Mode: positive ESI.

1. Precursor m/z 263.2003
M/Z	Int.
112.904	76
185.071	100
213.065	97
Ion formula probably C17H27O2+. Another ion of the same compound would help confirm this. Much of the strong signal is not assigned to this ion. The spectrum may be mixed. It comes off at 75 s. Energy setting: 30.

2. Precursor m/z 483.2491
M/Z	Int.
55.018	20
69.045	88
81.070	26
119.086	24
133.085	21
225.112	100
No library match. No confident formula. Fragments with one fitting formula: 119.086 C9H11+, 81.070 C6H9+, 69.045 C3H5N2+, 55.018 C3H3O+. It comes off at 75 s. Energy setting: 30.

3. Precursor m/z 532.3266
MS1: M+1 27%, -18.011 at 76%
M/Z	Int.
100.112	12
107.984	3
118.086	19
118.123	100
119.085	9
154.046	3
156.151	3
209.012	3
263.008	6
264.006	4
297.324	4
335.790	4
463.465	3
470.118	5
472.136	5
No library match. No confident formula. Fragments with one fitting formula: 119.085 C9H11+, 118.123 C6H16NO+, 118.086 C5H12NO2+, 100.112 C6H14N+. It comes off at 76 s. Energy setting: 30.

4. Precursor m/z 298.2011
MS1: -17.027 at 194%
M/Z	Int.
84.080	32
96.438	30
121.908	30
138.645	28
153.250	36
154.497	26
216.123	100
Likely formula C16H27NO4 ([M+H]+, ion C16H28NO4+). Much of the strong signal is not assigned to this ion. It comes off at 76 s. Energy setting: 30.

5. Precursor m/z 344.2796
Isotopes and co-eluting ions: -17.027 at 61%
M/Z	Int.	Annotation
53.012	24
85.028	95	C4H5O2+
88.112	50	C5H14N+
214.886	24
304.688	26
331.000	30
344.279	100	C19H38NO4+ (precursor)
Ion formula probably C19H38NO4+. Estimated probability 0.66. It comes off at 76 s. Energy setting: 30.

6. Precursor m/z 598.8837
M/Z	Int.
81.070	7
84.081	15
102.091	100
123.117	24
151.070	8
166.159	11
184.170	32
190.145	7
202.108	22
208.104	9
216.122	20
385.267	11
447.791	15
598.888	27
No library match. No confident formula. Fragments with one fitting formula: 123.117 C9H15+, 102.091 C5H12NO+, 84.081 C5H10N+, 81.070 C6H9+. The spectrum may be mixed. It comes off at 76 s. Energy setting: 30.

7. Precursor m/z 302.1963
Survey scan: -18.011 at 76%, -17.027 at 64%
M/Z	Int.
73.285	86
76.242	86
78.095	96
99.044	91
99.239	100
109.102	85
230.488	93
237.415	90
Ion formula C15H28NO5+; adduct and structure open. A better scan would help confirm this. Much of the strong signal is not assigned to this ion. It comes off at 76 s. Energy setting: 30.

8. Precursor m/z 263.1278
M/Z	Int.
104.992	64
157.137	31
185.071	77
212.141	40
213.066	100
Ion formula probably C15H19O4+. A better scan would help confirm this. Much of the strong signal is not assigned to this ion. The spectrum may be mixed. It comes off at 76 s. Energy setting: 30.

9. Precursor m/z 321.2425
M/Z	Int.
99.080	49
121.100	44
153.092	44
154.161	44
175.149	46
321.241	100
Likely formula C20H32O3 ([M+H]+, ion C20H33O3+). It comes off at 77 s. Energy setting: 30.

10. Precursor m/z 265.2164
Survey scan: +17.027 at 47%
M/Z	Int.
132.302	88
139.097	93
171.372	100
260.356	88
Ion formula probably C17H29O2+. A better scan would help confirm this. Much of the strong signal is not assigned to this ion. It comes off at 77 s. Energy setting: 30.

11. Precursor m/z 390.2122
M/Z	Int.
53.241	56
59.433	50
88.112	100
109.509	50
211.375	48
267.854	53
Ion formula probably C18H32NO8+. A better scan would help confirm this. Much of the strong signal is not assigned to this ion. The spectrum may be mixed. It comes off at 77 s. Energy setting: 30.

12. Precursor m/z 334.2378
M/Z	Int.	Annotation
95.086	8	C7H11+
97.064	33	C6H9O+
99.044	11	C5H7O2+
101.060	12	C5H9O2+
109.065	12	C7H9O+
113.059	11	C6H9O2+
115.075	11	C6H11O2+
116.095	8
125.059	7	C7H9O2+
131.070	17	C6H11O3+
133.066	8
177.091	31	C11H13O2+
194.117	21	C11H16NO2+
234.149	44	C14H20NO2+
334.238	100	C20H32NO3+ (precursor)
Likely formula C20H31NO3 ([M+H]+, ion C20H32NO3+). Estimated probability 0.84. The spectrum may be mixed. It comes off at 78 s. Energy setting: 30.

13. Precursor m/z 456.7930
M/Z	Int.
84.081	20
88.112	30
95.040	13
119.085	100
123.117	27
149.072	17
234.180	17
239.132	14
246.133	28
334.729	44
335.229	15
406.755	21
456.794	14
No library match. No confident formula. Fragments with one fitting formula: 123.117 C9H15+, 119.085 C9H11+, 88.112 C5H14N+. The spectrum may be mixed. It comes off at 78 s. Energy setting: 30.

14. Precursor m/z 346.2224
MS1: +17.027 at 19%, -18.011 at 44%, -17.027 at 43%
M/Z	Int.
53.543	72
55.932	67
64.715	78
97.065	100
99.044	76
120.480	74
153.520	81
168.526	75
Ion formula probably C17H32NO6+. Much of the strong signal is not assigned to this ion. It comes off at 78 s. Energy setting: 30.

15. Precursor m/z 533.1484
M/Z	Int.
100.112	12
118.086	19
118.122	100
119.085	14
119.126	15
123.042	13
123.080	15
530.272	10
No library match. No confident formula. Fragments with one fitting formula: 123.080 C8H11O+, 119.085 C9H11+, 118.122 C6H16NO+, 118.086 C5H12NO2+, 100.112 C6H14N+. The spectrum may be mixed. It comes off at 78 s. Energy setting: 30.

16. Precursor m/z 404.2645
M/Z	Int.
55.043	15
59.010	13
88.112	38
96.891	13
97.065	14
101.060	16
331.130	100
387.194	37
Ion formula probably C20H38NO7+. A better scan would help confirm this. Much of the strong signal is not assigned to this ion. The spectrum may be mixed. It comes off at 78 s. Energy setting: 30.

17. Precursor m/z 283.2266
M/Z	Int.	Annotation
63.070	9
69.070	15	C5H9+
83.049	100	C5H7O+
97.065	27	C6H9O+
109.101	10	C8H13+
111.081	10	C7H11O+
113.060	12	C6H9O2+
113.096	12	C7H13O+
115.075	92	C6H11O2+
123.080	18	C8H11O+
127.112	13	C8H15O+
137.132	13	C10H17+
165.128	9
183.138	28	C11H19O2+
265.215	19	C17H29O2+
283.228	11	C17H31O3+ (precursor)
Ion formula probably C17H31O3+. Estimated probability 0.76. The spectrum may be mixed. It comes off at 78 s. Energy setting: 30.

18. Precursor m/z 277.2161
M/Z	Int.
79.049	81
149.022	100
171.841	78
Ion formula C18H29O2+; adduct and structure open. Another ion of the same compound would help confirm this. Much of the strong signal is not assigned to this ion. The spectrum may be mixed. It comes off at 78 s. Energy setting: 30.

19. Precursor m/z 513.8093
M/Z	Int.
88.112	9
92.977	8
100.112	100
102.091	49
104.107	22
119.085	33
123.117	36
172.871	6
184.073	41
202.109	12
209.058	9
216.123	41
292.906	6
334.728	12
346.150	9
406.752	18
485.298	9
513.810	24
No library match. No confident formula. Fragments with one fitting formula: 123.117 C9H15+, 119.085 C9H11+, 104.107 C5H14NO+, 102.091 C5H12NO+, 100.112 C6H14N+, 88.112 C5H14N+. The spectrum may be mixed. It comes off at 78 s. Energy setting: 30.

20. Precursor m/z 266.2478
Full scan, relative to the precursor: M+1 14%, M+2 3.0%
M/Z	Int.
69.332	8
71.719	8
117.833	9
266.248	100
Ion formula probably C17H32NO+. A better scan would help confirm this. It comes off at 79 s. Energy setting: 30.

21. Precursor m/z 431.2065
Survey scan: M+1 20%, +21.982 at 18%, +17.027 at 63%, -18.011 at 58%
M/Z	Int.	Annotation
69.034	6	C4H5O+
107.085	4	C8H11+
119.085	100	C9H11+
129.054	4	C6H9O3+
133.065	17	C9H9O+
135.080	45	C9H11O+
147.065	4	C6H11O4+
281.139	4
331.132	6	C22H19O3+
Ion formula probably C24H31O7+. Estimated probability 0.63. It comes off at 79 s. Energy setting: 30.

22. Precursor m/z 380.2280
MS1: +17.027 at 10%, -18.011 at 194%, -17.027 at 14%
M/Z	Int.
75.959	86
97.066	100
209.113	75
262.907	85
Ion formula probably C17H34NO8+. Another ion of the same compound would help confirm this. Much of the strong signal is not assigned to this ion. It comes off at 79 s. Energy setting: 30.

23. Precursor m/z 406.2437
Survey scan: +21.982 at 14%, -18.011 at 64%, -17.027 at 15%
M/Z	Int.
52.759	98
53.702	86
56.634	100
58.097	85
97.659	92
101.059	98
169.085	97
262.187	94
Ion formula probably C19H36NO8+. A better scan would help confirm this. Much of the strong signal is not assigned to this ion. It comes off at 79 s. Energy setting: 30.

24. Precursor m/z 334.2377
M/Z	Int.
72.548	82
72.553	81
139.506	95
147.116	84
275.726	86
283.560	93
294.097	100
Ion formula C20H32NO3+; adduct and structure open. A better scan would help confirm this. Much of the strong signal is not assigned to this ion. The spectrum may be mixed. It comes off at 80 s. Energy setting: 30.

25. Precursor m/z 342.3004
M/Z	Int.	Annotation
88.112	92	C5H14N+
127.062	60
137.133	100	C10H17+
152.900	71
Ion formula probably C20H40NO3+. Estimated probability 0.64. The spectrum may be mixed. It comes off at 80 s. Energy setting: 30.

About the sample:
Organism or sample type: Caenorhabditis elegans
Mass spectrometer: Thermo Orbitrap ID-X Tribrid
Run details: method: positive mode lipidomics, C18; time: day 1 adult; genotype: wild type; material: whole worms (day 1 adults); medium: NGM plates with OP50, 51 mM NaCl; chromatography: Reversed phase; Thermo Accucore Vanquish C18+ UHPLC (100 x 2.1mm, 1.5um)
Dataset: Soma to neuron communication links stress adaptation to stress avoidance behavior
